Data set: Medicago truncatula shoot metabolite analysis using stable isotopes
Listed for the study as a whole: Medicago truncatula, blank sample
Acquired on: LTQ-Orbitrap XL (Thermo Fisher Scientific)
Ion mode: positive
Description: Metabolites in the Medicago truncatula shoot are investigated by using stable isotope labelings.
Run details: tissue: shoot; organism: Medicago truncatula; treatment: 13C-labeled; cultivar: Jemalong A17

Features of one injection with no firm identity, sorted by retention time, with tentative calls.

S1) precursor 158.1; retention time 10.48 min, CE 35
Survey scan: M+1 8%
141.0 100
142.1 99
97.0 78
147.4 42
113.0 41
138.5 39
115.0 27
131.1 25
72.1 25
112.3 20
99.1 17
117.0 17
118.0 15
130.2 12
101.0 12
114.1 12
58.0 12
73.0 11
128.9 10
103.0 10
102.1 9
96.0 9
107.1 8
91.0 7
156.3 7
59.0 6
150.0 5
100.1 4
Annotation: Tentative composition C8H16NO2+. This spectrum alone may not be enough to confirm it.

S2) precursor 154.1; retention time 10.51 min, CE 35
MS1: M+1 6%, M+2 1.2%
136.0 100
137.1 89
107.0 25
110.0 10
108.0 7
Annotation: Tentative composition C6H8N3O2+. This spectrum alone may not be enough to confirm it.

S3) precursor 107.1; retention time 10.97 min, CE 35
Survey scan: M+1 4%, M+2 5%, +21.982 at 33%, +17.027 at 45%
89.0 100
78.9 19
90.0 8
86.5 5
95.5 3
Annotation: Tentative composition C4H11O3+. This spectrum alone may not be enough to confirm it.

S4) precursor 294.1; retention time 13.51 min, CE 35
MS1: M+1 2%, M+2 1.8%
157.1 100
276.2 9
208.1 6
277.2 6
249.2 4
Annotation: Tentative composition C15H20NO5+. This spectrum alone may not be enough to confirm it.

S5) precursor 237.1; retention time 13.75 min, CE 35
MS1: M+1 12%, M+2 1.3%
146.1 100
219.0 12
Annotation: Tentative composition C11H13N2O4+. This spectrum alone may not be enough to confirm it.
Structure candidates for C11H12N2O4 [M+H]+, most likely first: 3-(3-hydroxy-2-oxo-2,3-dihydro-1H-indol-3-yl)-alanine, NC(CC1(O)C(=O)Nc2ccccc21)C(=O)O (0.25) | O=C(O)C(Cc1c[nH]c2ccc(O)cc12)NO (0.04) | Formylkynurenine, NC(CC(=O)c1ccccc1NC=O)C(=O)O (0.03) | not listed (0.68)

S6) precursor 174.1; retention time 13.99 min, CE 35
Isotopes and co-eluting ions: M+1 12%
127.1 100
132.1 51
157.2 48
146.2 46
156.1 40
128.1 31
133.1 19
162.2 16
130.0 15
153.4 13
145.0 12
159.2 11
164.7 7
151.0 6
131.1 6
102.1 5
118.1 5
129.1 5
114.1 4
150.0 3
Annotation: Tentative composition C10H8NO2+. This spectrum alone may not be enough to confirm it.

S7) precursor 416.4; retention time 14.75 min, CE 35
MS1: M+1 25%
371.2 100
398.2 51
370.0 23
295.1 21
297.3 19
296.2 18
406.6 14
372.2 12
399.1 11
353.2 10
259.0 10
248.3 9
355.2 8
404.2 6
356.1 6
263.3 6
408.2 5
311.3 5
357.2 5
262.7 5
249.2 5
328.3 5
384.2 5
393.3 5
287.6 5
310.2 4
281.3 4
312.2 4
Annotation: Tentative composition C24H50NO4+. This spectrum alone may not be enough to confirm it.

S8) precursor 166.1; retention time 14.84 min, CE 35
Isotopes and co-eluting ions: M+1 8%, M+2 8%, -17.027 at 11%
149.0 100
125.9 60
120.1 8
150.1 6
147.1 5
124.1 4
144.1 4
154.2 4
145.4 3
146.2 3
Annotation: Tentative composition C9H12NO2+. This spectrum alone may not be enough to confirm it.

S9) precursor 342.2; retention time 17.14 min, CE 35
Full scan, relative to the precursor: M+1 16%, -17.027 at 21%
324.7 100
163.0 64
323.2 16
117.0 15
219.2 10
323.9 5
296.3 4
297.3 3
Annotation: Tentative composition C13H28NO9+. This spectrum alone may not be enough to confirm it.

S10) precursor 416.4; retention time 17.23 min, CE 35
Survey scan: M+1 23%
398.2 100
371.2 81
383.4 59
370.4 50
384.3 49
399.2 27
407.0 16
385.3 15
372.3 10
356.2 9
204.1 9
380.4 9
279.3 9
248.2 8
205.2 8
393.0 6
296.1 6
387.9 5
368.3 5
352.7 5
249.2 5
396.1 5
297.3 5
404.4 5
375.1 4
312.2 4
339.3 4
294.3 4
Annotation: Tentative composition C24H50NO4+. This spectrum alone may not be enough to confirm it.

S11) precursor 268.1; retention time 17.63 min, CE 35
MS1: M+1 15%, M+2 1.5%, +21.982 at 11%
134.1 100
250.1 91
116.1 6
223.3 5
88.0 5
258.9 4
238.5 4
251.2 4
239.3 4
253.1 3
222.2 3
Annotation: Tentative composition C12H14NO6+. This spectrum alone may not be enough to confirm it.

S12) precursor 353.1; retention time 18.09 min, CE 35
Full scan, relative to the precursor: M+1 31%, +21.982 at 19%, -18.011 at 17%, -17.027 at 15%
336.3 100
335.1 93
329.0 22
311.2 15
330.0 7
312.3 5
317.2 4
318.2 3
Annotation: Tentative composition C16H21N2O7+. This spectrum alone may not be enough to confirm it.

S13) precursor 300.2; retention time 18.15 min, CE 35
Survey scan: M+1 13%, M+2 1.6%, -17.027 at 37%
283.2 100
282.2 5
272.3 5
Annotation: Tentative composition C12H30NO7+. This spectrum alone may not be enough to confirm it.

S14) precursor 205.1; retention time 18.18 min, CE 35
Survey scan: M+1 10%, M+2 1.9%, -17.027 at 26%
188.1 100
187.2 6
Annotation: Tentative composition C11H13N2O2+. This spectrum alone may not be enough to confirm it.

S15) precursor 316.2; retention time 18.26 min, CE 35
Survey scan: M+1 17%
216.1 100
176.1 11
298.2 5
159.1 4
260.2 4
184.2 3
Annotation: Tentative composition C16H30NO5+. This spectrum alone may not be enough to confirm it.

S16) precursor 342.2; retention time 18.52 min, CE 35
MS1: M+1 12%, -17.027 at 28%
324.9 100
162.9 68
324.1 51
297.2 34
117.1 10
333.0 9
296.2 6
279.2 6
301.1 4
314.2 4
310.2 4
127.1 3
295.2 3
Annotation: Tentative composition C13H28NO9+. This spectrum alone may not be enough to confirm it.

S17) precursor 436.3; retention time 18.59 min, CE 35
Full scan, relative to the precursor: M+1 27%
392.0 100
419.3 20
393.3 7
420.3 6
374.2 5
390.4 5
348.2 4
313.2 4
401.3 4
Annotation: Tentative composition C26H46NO4+. This spectrum alone may not be enough to confirm it.

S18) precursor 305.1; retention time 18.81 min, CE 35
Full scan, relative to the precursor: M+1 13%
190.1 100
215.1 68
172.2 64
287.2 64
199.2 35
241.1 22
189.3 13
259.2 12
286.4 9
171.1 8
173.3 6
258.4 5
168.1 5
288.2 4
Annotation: Tentative composition C14H13N2O6+. This spectrum alone may not be enough to confirm it.

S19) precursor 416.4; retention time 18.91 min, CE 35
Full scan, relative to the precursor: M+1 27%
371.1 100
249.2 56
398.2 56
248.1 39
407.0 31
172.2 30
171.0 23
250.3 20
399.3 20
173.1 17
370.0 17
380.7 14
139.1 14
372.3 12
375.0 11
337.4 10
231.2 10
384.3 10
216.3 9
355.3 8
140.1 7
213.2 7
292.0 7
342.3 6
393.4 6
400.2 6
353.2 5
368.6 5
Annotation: Tentative composition C24H50NO4+. This spectrum alone may not be enough to confirm it.
